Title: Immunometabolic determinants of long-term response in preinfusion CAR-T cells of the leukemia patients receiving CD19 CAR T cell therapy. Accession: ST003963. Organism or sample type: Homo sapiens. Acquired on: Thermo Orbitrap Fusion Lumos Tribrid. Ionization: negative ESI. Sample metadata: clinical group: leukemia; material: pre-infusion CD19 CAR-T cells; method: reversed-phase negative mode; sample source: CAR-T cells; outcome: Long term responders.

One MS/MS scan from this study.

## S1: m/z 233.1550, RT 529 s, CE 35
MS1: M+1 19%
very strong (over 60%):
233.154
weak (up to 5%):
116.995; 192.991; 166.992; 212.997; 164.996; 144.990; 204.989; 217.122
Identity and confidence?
The ion is C15H21O2-. A better scan would help confirm this.
